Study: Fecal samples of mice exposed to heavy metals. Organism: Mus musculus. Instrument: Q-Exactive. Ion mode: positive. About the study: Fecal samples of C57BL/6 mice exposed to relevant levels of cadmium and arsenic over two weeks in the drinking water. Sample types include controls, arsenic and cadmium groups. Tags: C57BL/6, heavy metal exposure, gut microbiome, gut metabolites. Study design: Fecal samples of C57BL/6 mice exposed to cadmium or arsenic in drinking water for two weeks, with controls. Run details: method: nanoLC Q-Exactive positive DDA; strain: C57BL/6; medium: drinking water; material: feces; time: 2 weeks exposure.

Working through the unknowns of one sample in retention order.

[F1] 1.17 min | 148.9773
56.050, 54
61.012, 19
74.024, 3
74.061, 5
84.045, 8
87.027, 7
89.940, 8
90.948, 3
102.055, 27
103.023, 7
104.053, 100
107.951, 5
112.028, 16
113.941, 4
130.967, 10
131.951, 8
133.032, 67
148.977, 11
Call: Reads as iron adduct ion (FeC2H7NO3+). A better scan would help confirm this.

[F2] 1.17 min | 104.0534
56.050, 42 <C3H6N+>
56.966, 9
61.012, 100 <C2H5S+>
67.022, 2
67.936, 37
68.983, 10
75.010, 9
76.027, 9
82.027, 5
84.016, 21
85.032, 3
85.946, 17
86.993, 15
87.045, 2
93.021, 5
95.050, 2
Call: Tentative composition C4H10NS+. May be an in-source fragment.

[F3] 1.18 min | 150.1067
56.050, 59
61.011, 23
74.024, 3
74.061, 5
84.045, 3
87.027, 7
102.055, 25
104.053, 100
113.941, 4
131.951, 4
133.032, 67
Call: No confident match or formula.
